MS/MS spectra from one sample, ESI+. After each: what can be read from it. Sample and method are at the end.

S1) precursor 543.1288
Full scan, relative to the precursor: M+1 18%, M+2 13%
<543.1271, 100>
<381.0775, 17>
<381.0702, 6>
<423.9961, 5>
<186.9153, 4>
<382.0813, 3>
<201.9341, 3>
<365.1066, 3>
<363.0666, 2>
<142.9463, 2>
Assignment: Best ion formula, uncertain: C21H28NaO15+. The call may need more than this one scan. Elutes at 0.8 min. Energy setting: 15.

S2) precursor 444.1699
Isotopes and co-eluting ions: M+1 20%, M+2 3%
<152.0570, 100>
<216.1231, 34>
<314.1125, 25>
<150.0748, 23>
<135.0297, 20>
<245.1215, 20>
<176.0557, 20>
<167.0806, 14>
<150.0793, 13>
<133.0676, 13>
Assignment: No formula scored well. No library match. Elutes at 1.0 min. Energy setting: 15.

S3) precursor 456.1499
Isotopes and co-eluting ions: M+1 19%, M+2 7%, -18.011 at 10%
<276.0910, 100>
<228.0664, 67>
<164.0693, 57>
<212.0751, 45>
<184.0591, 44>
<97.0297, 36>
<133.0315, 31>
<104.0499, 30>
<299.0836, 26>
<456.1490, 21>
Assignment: Precursor loses C6H12O6 to 276.0910. Fragments with one fitting formula: 104.0499 C7H6N+. No formula scored well. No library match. Elutes at 1.0 min. Energy setting: 15.

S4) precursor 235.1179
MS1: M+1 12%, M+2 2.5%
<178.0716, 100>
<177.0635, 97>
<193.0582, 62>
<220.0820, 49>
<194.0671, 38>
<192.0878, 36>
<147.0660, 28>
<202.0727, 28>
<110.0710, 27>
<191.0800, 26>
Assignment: No formula scored well. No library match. Elutes at 1.1 min. Energy setting: 15.

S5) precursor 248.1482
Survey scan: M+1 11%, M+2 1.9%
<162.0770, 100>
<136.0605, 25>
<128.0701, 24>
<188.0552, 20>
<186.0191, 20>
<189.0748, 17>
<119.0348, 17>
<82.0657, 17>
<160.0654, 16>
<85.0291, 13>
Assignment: Precursor loses C3H9N to 189.0748. Candidate ion formulas, none certain: C11H22NO5+ (score 0.62, explains 53%). If right, neutral C11H21NO5, [M+H]+. Under C11H22NO5+: peaks explained: 189.0748 C8H13O5+, 162.0770 C6H12NO4+, 136.0605 C4H10NO4+, 128.0701 C6H10NO2+, 119.0348 C4H7O4+, 85.0291 C4H5O2+, 82.0657 C5H8N+. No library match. Elutes at 1.1 min. Energy setting: 15.

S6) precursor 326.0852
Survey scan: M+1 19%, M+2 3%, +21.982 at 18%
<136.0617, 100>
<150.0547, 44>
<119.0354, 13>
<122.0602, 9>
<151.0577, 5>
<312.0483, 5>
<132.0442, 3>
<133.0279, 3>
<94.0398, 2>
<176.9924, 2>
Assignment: Best ion formula, uncertain: C14H16NO8+. Elutes at 1.2 min. Energy setting: 15.

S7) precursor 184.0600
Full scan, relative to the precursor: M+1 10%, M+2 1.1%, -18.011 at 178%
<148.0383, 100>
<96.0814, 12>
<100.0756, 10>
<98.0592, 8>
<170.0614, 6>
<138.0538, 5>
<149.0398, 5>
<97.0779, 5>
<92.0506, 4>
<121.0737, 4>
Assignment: Best ion formula, uncertain: C8H10NO4+. Elutes at 1.3 min. Energy setting: 15.
Peak assignments: 148.0383 = C8H6NO2+ (2 H2O lost) | 138.0538 = C7H8NO2+ (CH2O2 lost) | 100.0756 = C5H10NO+ (C3O3 lost) | 98.0592 = C5H8NO+ (C3H2O3 lost) | 96.0814 = C6H10N+ (C2O4 lost)
Chance of each structure for C8H9NO4 [M+H]+: 3-hydroxy-4,5-bis(hydroxymethyl)pyridine-2-carbaldehyde, O=Cc1ncc(CO)c(CO)c1O: 19% | something else: 81%

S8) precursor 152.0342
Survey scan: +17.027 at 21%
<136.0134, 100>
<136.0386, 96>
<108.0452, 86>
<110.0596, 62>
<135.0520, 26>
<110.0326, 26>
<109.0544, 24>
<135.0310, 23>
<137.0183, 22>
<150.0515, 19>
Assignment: Best ion formula, uncertain: C7H6NO3+. May be an in-source fragment. Much of the strong signal is not assigned to this ion. Elutes at 1.4 min. Energy setting: 15.

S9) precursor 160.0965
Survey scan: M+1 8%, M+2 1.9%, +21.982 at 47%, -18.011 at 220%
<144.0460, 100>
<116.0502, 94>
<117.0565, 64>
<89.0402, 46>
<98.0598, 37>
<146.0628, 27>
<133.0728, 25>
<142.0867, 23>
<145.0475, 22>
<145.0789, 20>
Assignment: Best ion formula, uncertain: C7H14NO3+. Much of the strong signal is not assigned to this ion. Elutes at 1.5 min. Energy setting: 15.

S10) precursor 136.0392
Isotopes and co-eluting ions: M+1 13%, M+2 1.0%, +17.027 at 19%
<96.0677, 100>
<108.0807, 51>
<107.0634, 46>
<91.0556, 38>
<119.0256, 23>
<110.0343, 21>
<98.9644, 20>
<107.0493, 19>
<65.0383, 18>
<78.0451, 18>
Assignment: Fragments with one fitting formula: 65.0383 C5H5+. No formula scored well. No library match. Elutes at 1.6 min. Energy setting: 15.

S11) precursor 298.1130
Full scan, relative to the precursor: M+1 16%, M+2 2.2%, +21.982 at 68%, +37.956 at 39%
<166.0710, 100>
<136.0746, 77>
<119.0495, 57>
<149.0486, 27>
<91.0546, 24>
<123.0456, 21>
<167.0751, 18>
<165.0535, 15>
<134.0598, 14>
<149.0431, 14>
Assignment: Best ion formula, uncertain: C11H16N5O5+. Class: Purine nucleosides. Elutes at 1.6 min. Energy setting: 15.
Peak assignments: 136.0746 = C8H10NO+ | 134.0598 = C8H8NO+ | 119.0495 = C8H7O+ | 91.0546 = C7H7+

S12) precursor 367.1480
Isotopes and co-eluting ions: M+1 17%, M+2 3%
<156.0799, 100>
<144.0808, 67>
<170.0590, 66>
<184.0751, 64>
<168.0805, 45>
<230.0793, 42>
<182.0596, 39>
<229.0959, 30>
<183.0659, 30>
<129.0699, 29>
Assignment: The ion at 184.0751 would be the monomer if this is a proton-bound dimer. Candidate ion formulas, none certain: C17H23N2O7+ (score 0.69, explains 96%). If right, neutral C17H22N2O7, [M+H]+. Under C17H23N2O7+: fragment formulas: 230.0793 C13H12NO3+, 229.0959 C13H13N2O2+, 184.0751 C12H10NO+, 183.0659 C9H11O4+, 182.0596 C12H8NO+, 170.0590 C11H8NO+, 168.0805 C12H10N+, 156.0799 C11H10N+, 144.0808 C10H10N+, 129.0699 C10H9+. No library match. Elutes at 1.6 min. Energy setting: 15.

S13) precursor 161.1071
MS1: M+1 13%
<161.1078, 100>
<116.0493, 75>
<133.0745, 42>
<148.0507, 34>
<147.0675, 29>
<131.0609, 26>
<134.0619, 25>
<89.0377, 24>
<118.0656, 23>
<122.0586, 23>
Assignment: Best ion formula, uncertain: C10H13N2+. Elutes at 1.7 min. Energy setting: 15.

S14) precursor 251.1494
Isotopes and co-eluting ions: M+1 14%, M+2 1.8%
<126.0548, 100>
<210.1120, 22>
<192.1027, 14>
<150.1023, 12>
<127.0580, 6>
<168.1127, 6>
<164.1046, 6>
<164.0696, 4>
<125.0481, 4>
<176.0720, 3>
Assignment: Candidate ion formulas, none certain: C12H19N4O2+ (score 0.43, explains 88%). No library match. Elutes at 1.7 min. Energy setting: 15.

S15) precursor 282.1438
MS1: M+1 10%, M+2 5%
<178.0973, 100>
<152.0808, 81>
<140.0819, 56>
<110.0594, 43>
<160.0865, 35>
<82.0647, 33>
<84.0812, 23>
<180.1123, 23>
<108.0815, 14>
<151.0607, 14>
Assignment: Fragments with one fitting formula: 108.0815 C7H10N+, 84.0812 C5H10N+, 82.0647 C5H8N+. Often a marker: 84.0812 (lysine or pipecolate immonium); isomers are possible. Candidate ion formulas, none certain: C13H20N3O4+ (score 0.49, explains 86%). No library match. Elutes at 1.7 min. Energy setting: 15.

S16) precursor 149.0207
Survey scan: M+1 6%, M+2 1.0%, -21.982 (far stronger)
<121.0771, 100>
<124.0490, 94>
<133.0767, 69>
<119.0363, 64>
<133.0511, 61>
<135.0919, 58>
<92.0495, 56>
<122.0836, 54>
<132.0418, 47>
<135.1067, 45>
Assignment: No formula scored well. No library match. Elutes at 1.8 min. Energy setting: 15.

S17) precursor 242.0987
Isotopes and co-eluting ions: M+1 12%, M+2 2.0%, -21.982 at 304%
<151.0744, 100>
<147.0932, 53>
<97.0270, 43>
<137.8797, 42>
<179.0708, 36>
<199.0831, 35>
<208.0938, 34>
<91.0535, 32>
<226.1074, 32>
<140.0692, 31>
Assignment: Composition C9H17NNaO5+; not identified further. This ion alone may not settle the call. Elutes at 1.9 min. Energy setting: 15.

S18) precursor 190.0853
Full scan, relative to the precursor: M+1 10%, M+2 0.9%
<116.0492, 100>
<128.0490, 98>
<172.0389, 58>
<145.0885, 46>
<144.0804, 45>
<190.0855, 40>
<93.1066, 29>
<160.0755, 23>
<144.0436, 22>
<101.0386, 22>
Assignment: Ion C11H12NO2+, likely [M+H]+ of C11H11NO2; structure open. Elutes at 2.0 min. Energy setting: 15.
Peak assignments: 190.0855 = C11H12NO2+ precursor | 160.0755 = C10H10NO+ (CH2O lost) | 145.0885 = C10H11N+• | 144.0804 = C10H10N+ (CH2O2 lost) | 144.0436 = C9H6NO+ (C2H6O lost) | 128.0490 = C9H6N+ (C2H6O2 lost) | 116.0492 = C8H6N+ (C3H6O2 lost) | 101.0386 = C8H5+ (C3H7NO2 lost)

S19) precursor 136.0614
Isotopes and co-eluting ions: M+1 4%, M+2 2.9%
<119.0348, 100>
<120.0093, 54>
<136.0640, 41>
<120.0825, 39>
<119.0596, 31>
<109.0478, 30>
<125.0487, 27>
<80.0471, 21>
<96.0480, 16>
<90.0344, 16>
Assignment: Best ion formula, uncertain: C5H6N5+. Much of the strong signal is not assigned to this ion. Elutes at 2.0 min. Energy setting: 15.

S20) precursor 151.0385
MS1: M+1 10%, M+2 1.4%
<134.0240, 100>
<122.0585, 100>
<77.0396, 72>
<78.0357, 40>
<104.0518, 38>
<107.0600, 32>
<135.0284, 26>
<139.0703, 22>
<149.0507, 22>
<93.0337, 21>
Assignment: Best ion formula, uncertain: C8H7O3+. Much of the strong signal is not assigned to this ion. Elutes at 2.0 min. Energy setting: 15.

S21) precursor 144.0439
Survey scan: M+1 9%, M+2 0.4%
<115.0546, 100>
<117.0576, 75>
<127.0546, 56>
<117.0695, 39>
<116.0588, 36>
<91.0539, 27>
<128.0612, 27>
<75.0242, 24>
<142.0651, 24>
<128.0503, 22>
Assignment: Best ion formula, uncertain: C9H6NO+. This scan alone may not settle the call. Elutes at 2.1 min. Energy setting: 15.

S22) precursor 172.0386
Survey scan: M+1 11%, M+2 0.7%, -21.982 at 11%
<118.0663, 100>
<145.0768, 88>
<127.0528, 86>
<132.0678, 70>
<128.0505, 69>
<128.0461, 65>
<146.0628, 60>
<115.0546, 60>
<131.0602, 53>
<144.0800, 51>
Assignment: Best ion formula, uncertain: C10H6NO2+. The call may need more than this one scan. Much of the strong signal is not assigned to this ion. Elutes at 2.1 min. Energy setting: 15.

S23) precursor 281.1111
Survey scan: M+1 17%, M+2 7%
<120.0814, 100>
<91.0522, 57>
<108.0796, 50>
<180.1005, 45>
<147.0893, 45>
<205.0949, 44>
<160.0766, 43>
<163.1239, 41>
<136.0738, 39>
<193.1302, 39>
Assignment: Fragments with one fitting formula: 120.0814 C8H10N+. Often a marker: 120.0814 (phenylalanine immonium); isomers are possible. No formula scored well. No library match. Elutes at 2.1 min. Energy setting: 15.

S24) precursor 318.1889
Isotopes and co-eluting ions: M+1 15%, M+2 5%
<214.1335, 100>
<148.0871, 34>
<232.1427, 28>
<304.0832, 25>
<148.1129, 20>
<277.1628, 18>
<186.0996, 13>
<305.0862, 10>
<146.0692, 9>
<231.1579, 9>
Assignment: Fragments with one fitting formula: 148.1129 C10H14N+. Candidate ion formulas, none certain: C19H28NOS+ (score 0.09, explains 47%). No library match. Elutes at 2.2 min. Energy setting: 15.

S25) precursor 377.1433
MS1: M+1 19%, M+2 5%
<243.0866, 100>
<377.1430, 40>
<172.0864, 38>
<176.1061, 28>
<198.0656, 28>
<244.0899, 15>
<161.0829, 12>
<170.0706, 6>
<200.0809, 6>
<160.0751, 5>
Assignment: Likely Riboflavin, Cc1cc2nc3c(=O)[nH]c(=O)nc-3n(CC(O)C(O)C(O)CO)c2cc1C (C17H20N4O6, [M+H]+). Elutes at 2.2 min. Energy setting: 15.
Peak assignments: 377.1430 = C17H21N4O6+ precursor | 200.0809 = C11H10N3O+ | 198.0656 = C11H8N3O+ | 176.1061 = C11H14NO+ | 172.0864 = C10H10N3+ | 170.0706 = C10H8N3+ | 160.0751 = C10H10NO+
Chance of each structure for C17H20N4O6 [M+H]+: Riboflavin, Cc1cc2nc3c(=O)[nH]c(=O)nc-3n(CC(O)C(O)C(O)CO)c2cc1C: 88% | something else: 12%

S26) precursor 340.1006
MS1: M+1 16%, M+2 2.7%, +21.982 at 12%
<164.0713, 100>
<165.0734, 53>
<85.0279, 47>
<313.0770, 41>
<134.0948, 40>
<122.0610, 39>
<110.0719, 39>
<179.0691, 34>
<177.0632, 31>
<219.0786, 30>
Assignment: Precursor loses C6H8O6 to 164.0713. Fragments with one fitting formula: 122.0610 C7H8NO+, 85.0279 C4H5O2+. No formula scored well. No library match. Elutes at 2.3 min. Energy setting: 15.

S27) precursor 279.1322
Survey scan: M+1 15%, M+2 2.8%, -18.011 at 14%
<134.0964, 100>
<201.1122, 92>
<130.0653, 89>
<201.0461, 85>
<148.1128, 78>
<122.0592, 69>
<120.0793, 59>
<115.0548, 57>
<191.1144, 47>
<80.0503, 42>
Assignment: Candidate ion formulas, none certain: C14H19N2O4+ (score 0.62, explains 76%). If right, neutral C14H18N2O4, [M+H]+. Under C14H19N2O4+: assigned ions: 201.1122 C10H17O4+, 148.1128 C10H14N+, 134.0964 C9H12N+, 130.0653 C9H8N+, 122.0592 C7H8NO+, 115.0548 C9H7+, 80.0503 C5H6N+. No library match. Elutes at 2.4 min. Energy setting: 15.

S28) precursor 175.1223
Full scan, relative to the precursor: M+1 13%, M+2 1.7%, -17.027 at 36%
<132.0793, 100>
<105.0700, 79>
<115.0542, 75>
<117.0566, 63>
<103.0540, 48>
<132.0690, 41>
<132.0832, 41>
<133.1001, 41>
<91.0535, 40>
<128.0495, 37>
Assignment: Best ion formula, uncertain: C11H15N2+. Elutes at 2.4 min. Energy setting: 15.

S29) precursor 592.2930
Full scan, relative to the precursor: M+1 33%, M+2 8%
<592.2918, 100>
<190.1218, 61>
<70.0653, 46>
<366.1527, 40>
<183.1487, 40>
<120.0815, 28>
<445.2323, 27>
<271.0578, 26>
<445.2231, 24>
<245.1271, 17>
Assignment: Best ion formula, uncertain: C28H42N5O9+. Elutes at 2.6 min. Energy setting: 15.
Peak assignments: 592.2918 = C28H42N5O9+ precursor | 445.2323 = C24H33N2O6+ | 245.1271 = C14H17N2O2+ | 190.1218 = C12H16NO+ | 183.1487 = C10H19N2O+ | 120.0815 = C8H10N+ | 70.0653 = C4H8N+
Chance of each structure for C28H41N5O9 [M+H]+: CCC(C)C(NC(=O)C1CCCN1C(=O)C(N)CCC(=O)O)C(=O)NC(Cc1ccc(O)cc1)C(=O)NC(C)C(=O)O: 8% | CC(C)CC(N)C(=O)N1CCCC1C(=O)NC(Cc1ccccc1)C(=O)NC(C(=O)NC(CC(=O)O)C(=O)O)C(C)O (in silico): 5% | CC(C)CC(N)C(=O)N1CCCC1C(=O)NC(CCC(=O)O)C(=O)NC(CO)C(=O)NC(Cc1ccccc1)C(=O)O: 5% | CC(C)CC(N)C(=O)N1CCCC1C(=O)NC(Cc1ccccc1)C(=O)NC(CC(=O)O)C(=O)NC(C(=O)O)C(C)O (in silico): 3% | something else: 79%

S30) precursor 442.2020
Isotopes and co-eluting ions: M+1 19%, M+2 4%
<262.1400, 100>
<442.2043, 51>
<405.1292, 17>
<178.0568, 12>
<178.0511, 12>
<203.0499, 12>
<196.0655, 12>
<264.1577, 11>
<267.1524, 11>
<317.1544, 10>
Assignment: Precursor loses C6H12O6 to 262.1400. No formula scored well. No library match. Elutes at 2.7 min. Energy setting: 15.

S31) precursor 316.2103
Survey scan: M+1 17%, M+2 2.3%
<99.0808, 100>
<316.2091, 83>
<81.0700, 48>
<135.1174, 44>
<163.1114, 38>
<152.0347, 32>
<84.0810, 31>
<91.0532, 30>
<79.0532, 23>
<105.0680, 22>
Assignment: Best ion formula, uncertain: C16H30NO5+. The call may need more than this one scan. Elutes at 2.8 min. Energy setting: 15.
Peak assignments: 316.2091 = C16H30NO5+ precursor | 163.1114 = C11H15O+ | 152.0347 = C7H6NO3+ | 135.1174 = C10H15+ | 99.0808 = C6H11O+ | 91.0532 = C7H7+ | 84.0810 = C5H10N+ | 81.0700 = C6H9+ | 79.0532 = C6H7+

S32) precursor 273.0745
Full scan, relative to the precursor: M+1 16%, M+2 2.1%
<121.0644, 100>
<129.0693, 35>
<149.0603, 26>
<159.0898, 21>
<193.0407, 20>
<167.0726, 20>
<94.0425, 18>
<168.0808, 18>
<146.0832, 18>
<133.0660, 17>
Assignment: Best ion formula, uncertain: C15H13O5+. Elutes at 2.8 min. Energy setting: 15.

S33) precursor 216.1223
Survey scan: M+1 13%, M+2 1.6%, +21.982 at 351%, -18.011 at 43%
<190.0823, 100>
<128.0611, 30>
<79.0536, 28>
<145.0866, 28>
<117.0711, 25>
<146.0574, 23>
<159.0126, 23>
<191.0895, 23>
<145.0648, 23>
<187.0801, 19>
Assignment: Fragments with one fitting formula: 79.0536 C6H7+. No formula scored well. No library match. Elutes at 2.8 min. Energy setting: 15.

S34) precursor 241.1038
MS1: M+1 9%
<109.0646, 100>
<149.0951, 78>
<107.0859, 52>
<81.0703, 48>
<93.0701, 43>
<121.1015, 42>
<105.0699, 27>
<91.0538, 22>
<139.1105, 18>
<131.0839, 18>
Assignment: Fragments with one fitting formula: 105.0699 C8H9+, 91.0538 C7H7+, 81.0703 C6H9+. Often a marker: 91.0538 (benzyl or tropylium); isomers are possible. No formula scored well. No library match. Elutes at 2.9 min. Energy setting: 15.

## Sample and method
Acquired on: Waters SYNAPT G2-S
